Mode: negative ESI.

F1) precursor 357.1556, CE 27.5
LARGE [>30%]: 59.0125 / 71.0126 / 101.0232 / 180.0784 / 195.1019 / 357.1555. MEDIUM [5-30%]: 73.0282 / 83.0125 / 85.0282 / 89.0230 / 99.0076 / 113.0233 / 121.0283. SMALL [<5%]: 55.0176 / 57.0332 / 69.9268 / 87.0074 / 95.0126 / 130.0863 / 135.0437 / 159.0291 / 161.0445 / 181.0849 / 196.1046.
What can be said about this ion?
Best ion formula, uncertain: C17H25O8-. The call may need more than this one scan.

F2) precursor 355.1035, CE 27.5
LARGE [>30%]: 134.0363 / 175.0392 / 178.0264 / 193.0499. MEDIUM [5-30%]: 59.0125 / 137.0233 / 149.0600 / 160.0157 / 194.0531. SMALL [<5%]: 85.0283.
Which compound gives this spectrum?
Best ion formula, uncertain: C16H19O9-. The call may need more than this one scan. Confidence 0.69.
Fragment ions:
149.0600: C9H9O2-
175.0392: C10H7O3-
178.0264: C9H6O4-•
193.0499: C10H9O4-

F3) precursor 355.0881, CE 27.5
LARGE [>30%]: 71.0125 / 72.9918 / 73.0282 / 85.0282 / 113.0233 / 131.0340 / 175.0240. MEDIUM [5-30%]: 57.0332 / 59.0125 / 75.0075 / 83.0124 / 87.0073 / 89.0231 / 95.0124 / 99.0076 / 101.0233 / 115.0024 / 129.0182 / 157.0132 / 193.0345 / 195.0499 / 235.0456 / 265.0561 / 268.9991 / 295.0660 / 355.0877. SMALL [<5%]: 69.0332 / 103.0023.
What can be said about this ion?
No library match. Formula: undetermined. Neutral losses: C6H10O5 to 193.0345, C6H12O6 to 175.0240.

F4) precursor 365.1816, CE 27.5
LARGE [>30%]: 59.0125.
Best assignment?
Likely formula C16H30O9 ([M-H]-, ion C16H29O9-).

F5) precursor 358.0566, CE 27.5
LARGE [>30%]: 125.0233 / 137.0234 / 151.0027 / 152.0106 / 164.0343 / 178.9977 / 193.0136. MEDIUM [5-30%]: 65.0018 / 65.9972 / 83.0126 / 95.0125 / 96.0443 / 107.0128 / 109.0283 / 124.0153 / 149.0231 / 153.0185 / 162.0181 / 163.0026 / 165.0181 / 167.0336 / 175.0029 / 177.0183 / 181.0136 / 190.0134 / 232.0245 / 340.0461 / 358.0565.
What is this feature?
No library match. Formula: undetermined. Neutral losses: H2O to 340.0461.

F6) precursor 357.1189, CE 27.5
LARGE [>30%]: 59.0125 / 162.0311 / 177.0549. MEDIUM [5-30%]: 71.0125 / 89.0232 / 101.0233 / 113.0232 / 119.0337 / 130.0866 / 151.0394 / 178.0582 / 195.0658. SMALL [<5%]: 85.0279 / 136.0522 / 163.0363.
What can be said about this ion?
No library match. Formula: undetermined. Neutral losses: C6H10O5 to 195.0658, C6H12O6 to 177.0549.

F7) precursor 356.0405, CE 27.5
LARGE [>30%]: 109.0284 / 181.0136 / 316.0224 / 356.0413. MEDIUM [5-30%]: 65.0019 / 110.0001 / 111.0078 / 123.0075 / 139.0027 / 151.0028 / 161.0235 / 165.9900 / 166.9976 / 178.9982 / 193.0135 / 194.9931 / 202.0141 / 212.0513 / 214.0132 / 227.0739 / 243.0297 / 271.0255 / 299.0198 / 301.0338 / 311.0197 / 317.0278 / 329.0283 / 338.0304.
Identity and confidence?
Likely formula C17H11NO8 ([M-H]-, ion C17H10NO8-). Confidence 0.94.
Fragment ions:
161.0235: C9H5O3-
181.0136: C8H5O5-
193.0135: C9H5O5-
243.0297: C13H7O5-
316.0224: C15H8O8-•
356.0413: precursor

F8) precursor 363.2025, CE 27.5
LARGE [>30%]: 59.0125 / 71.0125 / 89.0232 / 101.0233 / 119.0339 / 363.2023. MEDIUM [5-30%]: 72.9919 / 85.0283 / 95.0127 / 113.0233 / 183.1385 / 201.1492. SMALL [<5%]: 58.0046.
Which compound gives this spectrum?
Best ion formula, uncertain: C17H31O8-. The call may need more than this one scan.

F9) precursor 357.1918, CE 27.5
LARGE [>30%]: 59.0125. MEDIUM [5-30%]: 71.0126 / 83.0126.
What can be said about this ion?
Best ion formula, uncertain: C18H29O7-. The call may need more than this one scan.

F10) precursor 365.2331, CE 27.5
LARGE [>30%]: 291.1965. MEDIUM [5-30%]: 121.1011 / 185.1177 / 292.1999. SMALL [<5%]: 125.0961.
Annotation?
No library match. Ranked ion formulas (unconfirmed): C21H33O5- (33% of fragment height). If C21H33O5-: peaks explained: 291.1965 C18H27O3-, 185.1177 C10H17O3-.

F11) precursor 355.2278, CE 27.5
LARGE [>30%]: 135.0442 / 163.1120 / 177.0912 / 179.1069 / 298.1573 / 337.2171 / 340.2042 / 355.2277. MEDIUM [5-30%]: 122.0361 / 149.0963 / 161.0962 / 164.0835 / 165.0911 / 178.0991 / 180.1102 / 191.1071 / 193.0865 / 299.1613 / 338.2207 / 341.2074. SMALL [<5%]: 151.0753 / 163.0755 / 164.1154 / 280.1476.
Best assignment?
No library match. Formula: undetermined. Neutral losses: H2O to 337.2171. Small ions: 122.0361 C5H4N3O-.

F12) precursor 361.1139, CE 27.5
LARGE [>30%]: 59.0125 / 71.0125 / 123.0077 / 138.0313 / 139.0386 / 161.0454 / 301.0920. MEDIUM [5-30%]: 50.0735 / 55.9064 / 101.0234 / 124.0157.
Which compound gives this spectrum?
Best ion formula, uncertain: C15H21O10-. The call may need more than this one scan.

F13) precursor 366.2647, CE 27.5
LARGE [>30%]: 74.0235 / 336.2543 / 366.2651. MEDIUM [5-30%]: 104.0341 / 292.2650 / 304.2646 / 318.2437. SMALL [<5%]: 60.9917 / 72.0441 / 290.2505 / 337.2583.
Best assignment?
Composition C21H36NO4-; not identified further.

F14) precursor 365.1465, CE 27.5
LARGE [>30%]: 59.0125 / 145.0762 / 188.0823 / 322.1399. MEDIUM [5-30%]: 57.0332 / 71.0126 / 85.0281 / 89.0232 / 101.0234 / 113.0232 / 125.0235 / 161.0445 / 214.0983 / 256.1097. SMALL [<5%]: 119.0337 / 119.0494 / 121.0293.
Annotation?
Best ion formula, uncertain: C16H21N4O6-. Confidence 0.58.
Fragment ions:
113.0232: C3H3N3O2-•
119.0494: C8H7O-
121.0293: C7H5O2-
188.0823: C10H10N3O-
214.0983: C12H12N3O-
256.1097: C14H14N3O2-

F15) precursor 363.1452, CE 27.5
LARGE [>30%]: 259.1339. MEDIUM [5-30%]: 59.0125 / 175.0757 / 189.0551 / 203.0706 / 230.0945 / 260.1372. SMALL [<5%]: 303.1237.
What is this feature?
Best ion formula, uncertain: C19H23O7-. Confidence 0.86.
Fragment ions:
175.0757: C11H11O2-
189.0551: C11H9O3-
203.0706: C12H11O3-
230.0945: C14H14O3-•
259.1339: C16H19O3-
303.1237: C17H19O5-

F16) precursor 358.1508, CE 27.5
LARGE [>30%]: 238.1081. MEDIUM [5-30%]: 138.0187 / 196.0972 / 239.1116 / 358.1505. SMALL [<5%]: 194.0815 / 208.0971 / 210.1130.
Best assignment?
Best ion formula, uncertain: C16H24NO8-. Confidence 0.80.
Fragment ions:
194.0815: C10H12NO3-
196.0972: C10H14NO3-
208.0971: C11H14NO3-
210.1130: C11H16NO3-
238.1081: C12H16NO4-
358.1505: precursor

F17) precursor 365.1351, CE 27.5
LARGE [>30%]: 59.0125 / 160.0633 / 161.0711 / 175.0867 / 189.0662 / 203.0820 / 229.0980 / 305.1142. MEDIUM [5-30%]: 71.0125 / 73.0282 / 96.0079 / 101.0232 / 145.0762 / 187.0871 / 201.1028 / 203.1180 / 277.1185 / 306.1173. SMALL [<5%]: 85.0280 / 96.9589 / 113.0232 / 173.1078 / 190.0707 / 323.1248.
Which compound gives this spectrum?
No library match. Formula: undetermined. Neutral losses: C2H4O2 to 305.1142, C6H10O5 to 203.0820. Small ions: 160.0633 C7H6N5-.

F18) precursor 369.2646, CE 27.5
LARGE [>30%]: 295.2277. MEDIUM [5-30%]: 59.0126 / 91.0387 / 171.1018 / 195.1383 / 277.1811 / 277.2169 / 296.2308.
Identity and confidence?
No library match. Ranked ion formulas (unconfirmed): C21H37O5- (40% of fragment height). If C21H37O5-: main product ions: 295.2277 C18H31O3-, 277.2169 C18H29O2-, 195.1383 C12H19O2-, 171.1018 C9H15O3-.

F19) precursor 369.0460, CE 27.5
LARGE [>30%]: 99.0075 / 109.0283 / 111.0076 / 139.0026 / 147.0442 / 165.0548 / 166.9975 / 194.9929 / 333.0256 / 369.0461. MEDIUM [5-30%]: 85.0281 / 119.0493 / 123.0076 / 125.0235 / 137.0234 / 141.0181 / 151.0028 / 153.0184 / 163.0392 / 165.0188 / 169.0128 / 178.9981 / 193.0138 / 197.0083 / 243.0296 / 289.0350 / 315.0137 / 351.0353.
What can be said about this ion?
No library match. Formula: undetermined. Neutral losses: H2O to 351.0353, 2 H2O to 333.0256, 3 H2O to 315.0137, C6H8O6 to 193.0138.

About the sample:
Study organism: Indigofera bungeana
MS platform: Q Exactive
Dataset: Reference metabolome of Indigofera bungeana, several tissues, redundant spectra removed
